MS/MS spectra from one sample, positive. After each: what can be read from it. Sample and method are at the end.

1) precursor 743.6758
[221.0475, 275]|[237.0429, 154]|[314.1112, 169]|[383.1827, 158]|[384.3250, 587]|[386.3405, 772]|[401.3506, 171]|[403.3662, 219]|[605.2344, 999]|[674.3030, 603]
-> No formula scored well. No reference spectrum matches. tR 1980 s.

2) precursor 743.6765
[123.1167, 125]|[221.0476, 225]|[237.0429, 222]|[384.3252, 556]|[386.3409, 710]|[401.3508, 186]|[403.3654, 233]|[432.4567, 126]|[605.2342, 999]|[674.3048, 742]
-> Best ion formula, uncertain: C49H88N2NaO+. A better scan would help confirm this. tR 1999 s.

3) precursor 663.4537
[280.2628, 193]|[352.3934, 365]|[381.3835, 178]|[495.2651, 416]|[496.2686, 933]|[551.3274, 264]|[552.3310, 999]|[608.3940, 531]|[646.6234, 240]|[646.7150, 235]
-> The ion is C42H64O4P+. tR 2004 s.

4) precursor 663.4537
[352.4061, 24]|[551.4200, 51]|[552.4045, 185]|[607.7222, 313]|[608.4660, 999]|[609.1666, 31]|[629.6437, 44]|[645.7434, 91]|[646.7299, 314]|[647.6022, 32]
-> The ion is C42H64O4P+. A better scan would help confirm this. Much of the strong signal is not assigned to this ion. tR 2032 s.

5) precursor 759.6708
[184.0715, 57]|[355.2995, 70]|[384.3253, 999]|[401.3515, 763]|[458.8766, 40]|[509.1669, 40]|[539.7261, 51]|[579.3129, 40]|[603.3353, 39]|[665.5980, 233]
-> Ranked ion formulas (unconfirmed): C44H92N2O5P+, score 0.16; C51H87N2O2+, score 0.09. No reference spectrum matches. tR 1977 s.

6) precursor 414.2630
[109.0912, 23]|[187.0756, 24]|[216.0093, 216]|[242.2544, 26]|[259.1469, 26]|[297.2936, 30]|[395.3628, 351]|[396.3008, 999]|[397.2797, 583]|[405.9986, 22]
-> The ion is C25H36NO4+. A better scan would help confirm this. Much of the strong signal is not assigned to this ion. tR 1978 s.

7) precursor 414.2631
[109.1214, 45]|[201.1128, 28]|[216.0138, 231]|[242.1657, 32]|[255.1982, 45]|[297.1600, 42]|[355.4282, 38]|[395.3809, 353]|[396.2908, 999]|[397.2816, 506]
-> The ion is C25H36NO4+. A better scan would help confirm this. Much of the strong signal is not assigned to this ion. tR 2018 s.

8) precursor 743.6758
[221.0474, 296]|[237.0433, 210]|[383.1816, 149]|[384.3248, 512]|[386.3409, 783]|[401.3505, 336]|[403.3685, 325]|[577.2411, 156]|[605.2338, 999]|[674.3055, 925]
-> Best ion formula, uncertain: C49H88N2NaO+. A better scan would help confirm this. tR 1990 s.

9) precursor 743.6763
[666.6488, 33]|[667.7554, 731]|[674.3489, 147]|[675.3979, 53]|[685.6462, 999] C47H84NNa+•|[686.4701, 25]|[724.9365, 35]|[725.6289, 119]|[726.5350, 32]
-> Best ion formula, uncertain: C49H88N2NaO+. A better scan would help confirm this. tR 2010 s.

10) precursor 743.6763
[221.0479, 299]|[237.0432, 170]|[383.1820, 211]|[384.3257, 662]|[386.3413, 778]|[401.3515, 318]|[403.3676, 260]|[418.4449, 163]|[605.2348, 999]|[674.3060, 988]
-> Best ion formula, uncertain: C49H88N2NaO+. A better scan would help confirm this. tR 2010 s.

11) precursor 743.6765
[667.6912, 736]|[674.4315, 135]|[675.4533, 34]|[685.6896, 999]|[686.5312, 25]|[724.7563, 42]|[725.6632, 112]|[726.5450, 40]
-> Best ion formula, uncertain: C49H88N2NaO+. A better scan would help confirm this. tR 1999 s.

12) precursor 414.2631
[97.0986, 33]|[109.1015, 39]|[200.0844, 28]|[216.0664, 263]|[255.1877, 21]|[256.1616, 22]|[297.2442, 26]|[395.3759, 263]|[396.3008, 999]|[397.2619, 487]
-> The ion is C25H36NO4+. A better scan would help confirm this. tR 1988 s.

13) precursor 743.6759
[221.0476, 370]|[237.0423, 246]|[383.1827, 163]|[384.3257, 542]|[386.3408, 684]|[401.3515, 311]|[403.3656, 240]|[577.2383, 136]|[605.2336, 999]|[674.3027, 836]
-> No formula scored well. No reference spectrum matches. tR 2029 s.

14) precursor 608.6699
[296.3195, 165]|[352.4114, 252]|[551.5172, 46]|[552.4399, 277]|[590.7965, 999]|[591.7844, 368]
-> Reads as inorganic or metal-containing ion. A better scan would help confirm this. tR 2031 s.

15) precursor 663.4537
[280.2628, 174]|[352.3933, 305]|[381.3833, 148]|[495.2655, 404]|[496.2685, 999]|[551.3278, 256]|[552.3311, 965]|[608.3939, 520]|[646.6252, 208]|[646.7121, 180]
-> The ion is C42H64O4P+. Much of the strong signal is not assigned to this ion. tR 2031 s.

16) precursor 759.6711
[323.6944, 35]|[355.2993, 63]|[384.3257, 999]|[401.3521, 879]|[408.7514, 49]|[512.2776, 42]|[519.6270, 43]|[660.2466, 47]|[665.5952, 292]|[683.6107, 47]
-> Ranked ion formulas (unconfirmed): C44H92N2O5P+, score 0.25; C51H87N2O2+, score 0.16. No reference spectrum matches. tR 2017 s.

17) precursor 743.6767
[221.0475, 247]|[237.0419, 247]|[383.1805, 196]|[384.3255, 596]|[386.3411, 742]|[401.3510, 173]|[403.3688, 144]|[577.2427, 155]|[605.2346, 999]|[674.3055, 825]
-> Best ion formula, uncertain: C49H88N2NaO+. A better scan would help confirm this. tR 2020 s.

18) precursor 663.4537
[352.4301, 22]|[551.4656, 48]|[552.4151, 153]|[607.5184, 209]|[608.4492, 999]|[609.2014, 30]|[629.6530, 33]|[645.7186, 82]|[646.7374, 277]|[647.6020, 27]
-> The ion is C42H64O4P+. A better scan would help confirm this. Much of the strong signal is not assigned to this ion. tR 2005 s.

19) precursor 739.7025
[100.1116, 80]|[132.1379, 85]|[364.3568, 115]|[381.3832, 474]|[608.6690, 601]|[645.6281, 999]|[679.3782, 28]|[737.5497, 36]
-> Low-mass fragments fit 132.1379 C7H18NO+, 100.1116 C6H14N+. Ranked ion formulas (unconfirmed): C49H91N2O2+, score 0.45. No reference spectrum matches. tR 2002 s.

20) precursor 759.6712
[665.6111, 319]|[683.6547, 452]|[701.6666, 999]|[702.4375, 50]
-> Ranked ion formulas (unconfirmed): C44H92N2O5P+, score 0.17. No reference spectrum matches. tR 2026 s.

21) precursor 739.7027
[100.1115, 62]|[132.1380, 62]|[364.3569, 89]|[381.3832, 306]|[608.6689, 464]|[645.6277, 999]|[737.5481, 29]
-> Low-mass fragments fit 132.1380 C7H18NO+, 100.1115 C6H14N+. Ranked ion formulas (unconfirmed): C49H91N2O2+, score 0.41. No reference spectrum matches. tR 2022 s.

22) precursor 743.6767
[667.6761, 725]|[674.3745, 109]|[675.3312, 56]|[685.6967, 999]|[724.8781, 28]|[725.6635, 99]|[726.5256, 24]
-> Best ion formula, uncertain: C49H88N2NaO+. A better scan would help confirm this. Much of the strong signal is not assigned to this ion. tR 2021 s.

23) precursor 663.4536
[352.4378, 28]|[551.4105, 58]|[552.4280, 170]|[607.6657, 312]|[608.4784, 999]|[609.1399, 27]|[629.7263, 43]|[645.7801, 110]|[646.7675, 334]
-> The ion is C42H64O4P+. A better scan would help confirm this. tR 1983 s.

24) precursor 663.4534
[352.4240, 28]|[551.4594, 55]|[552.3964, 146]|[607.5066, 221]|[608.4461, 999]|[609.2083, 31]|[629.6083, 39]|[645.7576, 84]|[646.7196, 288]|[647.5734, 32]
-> The ion is C42H64O4P+. A better scan would help confirm this. Much of the strong signal is not assigned to this ion. tR 2016 s.

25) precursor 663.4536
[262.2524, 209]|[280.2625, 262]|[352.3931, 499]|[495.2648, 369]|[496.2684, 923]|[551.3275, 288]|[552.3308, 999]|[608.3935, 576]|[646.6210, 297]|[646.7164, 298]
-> The ion is C42H64O4P+. Much of the strong signal is not assigned to this ion. tR 1983 s.

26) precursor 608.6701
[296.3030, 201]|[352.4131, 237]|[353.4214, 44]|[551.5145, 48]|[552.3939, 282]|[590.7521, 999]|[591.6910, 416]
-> Reads as inorganic or metal-containing ion. tR 2004 s.

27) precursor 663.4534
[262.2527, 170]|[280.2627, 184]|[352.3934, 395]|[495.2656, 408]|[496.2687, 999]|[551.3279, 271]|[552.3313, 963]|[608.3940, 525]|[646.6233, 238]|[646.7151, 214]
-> The ion is C42H64O4P+. Much of the strong signal is not assigned to this ion. tR 1993 s.

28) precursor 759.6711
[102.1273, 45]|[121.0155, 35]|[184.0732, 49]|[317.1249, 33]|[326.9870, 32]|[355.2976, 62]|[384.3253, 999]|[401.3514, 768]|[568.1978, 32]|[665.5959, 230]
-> Ranked ion formulas (unconfirmed): C44H92N2O5P+, score 0.21. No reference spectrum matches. tR 1987 s.

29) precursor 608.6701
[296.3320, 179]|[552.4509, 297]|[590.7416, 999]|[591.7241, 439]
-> Reads as inorganic or metal-containing ion. A better scan would help confirm this. tR 1983 s.

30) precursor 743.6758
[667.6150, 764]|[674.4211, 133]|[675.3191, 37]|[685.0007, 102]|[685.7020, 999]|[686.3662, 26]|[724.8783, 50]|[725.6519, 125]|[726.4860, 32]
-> The ion is C49H88N2NaO+. A better scan would help confirm this. Much of the strong signal is not assigned to this ion. tR 1990 s.

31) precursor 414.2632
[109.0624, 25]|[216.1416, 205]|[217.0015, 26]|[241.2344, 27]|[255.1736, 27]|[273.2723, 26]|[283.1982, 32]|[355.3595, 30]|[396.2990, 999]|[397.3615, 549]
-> The ion is C25H36NO4+. A better scan would help confirm this. Much of the strong signal is not assigned to this ion. tR 2027 s.

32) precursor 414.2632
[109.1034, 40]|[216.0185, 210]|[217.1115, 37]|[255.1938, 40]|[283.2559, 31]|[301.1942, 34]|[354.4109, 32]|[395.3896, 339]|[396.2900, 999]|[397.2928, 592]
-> The ion is C25H36NO4+. A better scan would help confirm this. Much of the strong signal is not assigned to this ion. tR 1997 s.

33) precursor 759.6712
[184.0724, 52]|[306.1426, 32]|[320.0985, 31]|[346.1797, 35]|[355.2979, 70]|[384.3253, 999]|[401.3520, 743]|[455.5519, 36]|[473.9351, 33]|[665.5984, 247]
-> Ranked ion formulas (unconfirmed): C44H92N2O5P+, score 0.28. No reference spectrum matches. tR 1995 s.

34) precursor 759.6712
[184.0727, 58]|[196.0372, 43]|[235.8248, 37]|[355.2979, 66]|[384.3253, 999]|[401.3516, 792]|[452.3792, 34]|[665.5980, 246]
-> Ranked ion formulas (unconfirmed): C44H92N2O5P+, score 0.30. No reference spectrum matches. tR 2026 s.

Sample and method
Source given for the study: soil microbial community
Mass spectrometer: LTQ Orbitrap Velos Pro
Preparation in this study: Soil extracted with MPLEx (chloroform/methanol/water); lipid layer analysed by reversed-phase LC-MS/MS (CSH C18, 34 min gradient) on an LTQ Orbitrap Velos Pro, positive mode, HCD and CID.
Sample metadata: time: 20 min after wet-up; method: LC-MS/MS positive mode, reversed-phase lipidomics; material: arid grassland soil; treatment: rewetting with water to 19% gravimetric water
Dataset: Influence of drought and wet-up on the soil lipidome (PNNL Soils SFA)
Tags: soil lipidomics, drought, wet-up
Accession: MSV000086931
